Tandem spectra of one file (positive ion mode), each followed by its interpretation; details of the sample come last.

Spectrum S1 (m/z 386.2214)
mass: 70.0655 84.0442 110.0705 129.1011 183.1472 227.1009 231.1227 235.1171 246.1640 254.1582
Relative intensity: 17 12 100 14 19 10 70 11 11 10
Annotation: Low-mass fragments fit 110.0705 C5H8N3+, 84.0442 C4H6NO+, 70.0655 C4H8N+. No formula scored well. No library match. Retention 71 s.

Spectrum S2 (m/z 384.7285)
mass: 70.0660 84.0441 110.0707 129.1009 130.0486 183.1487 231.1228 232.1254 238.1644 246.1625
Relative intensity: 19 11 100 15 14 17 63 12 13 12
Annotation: Low-mass fragments fit 110.0707 C5H8N3+, 84.0441 C4H6NO+, 70.0660 C4H8N+. No formula scored well. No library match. Retention 72 s.

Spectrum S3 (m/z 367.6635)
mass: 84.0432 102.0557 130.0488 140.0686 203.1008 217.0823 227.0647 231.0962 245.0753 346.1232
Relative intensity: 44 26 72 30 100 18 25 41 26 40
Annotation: Low-mass fragments fit 102.0557 C4H8NO2+. No formula scored well. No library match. Retention 83 s.

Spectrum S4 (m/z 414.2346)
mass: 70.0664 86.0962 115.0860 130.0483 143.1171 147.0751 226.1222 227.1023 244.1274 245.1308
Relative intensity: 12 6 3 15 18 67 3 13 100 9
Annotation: Ion C18H32N5O6+, likely [M+H]+ of C18H31N5O6; structure open. Likely class: Polypeptides. Estimated probability 0.99. Retention 83 s.
Structure candidates for C18H31N5O6 [M+H]+, most likely first: CC(C)CC(NC(=O)CN)C(=O)N1CCCC1C(=O)NC(CCC(N)=O)C(=O)O (in silico) 0.06; CCC(C)C(NC(=O)CN)C(=O)N1CCCC1C(=O)NC(CCC(N)=O)C(=O)O (in silico) 0.05; something else 0.89

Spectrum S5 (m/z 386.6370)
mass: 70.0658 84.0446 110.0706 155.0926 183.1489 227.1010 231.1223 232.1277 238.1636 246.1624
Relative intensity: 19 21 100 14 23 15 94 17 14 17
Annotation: Low-mass fragments fit 110.0706 C5H8N3+, 84.0446 C4H6NO+, 70.0658 C4H8N+. No formula scored well. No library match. Retention 84 s.

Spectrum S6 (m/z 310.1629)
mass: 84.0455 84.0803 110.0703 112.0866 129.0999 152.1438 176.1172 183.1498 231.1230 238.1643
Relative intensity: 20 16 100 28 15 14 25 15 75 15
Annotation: Low-mass fragments fit 152.1438 C10H18N+, 112.0866 C5H10N3+, 84.0803 C5H10N+. No formula scored well. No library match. Retention 107 s.

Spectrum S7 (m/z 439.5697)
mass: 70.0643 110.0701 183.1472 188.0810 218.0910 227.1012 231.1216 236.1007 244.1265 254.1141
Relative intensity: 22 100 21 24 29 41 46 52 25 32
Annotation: Low-mass fragments fit 70.0643 C4H8N+. No formula scored well. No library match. Retention 109 s.

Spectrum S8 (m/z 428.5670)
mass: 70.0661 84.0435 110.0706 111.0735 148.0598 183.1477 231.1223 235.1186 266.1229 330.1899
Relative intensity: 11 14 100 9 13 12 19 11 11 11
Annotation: Low-mass fragments fit 110.0706 C5H8N3+, 70.0661 C4H8N+. No formula scored well. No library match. Retention 114 s.

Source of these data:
Source given for the study: food metagenome
Instrument: maXis
This injection: extract: ethanol-water (19:1); method: C18 reverse phase UHPLC, ESI positive, Bruker maXis impact HD; material: Cheese_cow_semi_hard_or_soft; setting: solid material, frozen
Dataset: GFOP - Food - Beverage - Data set 1
Keywords: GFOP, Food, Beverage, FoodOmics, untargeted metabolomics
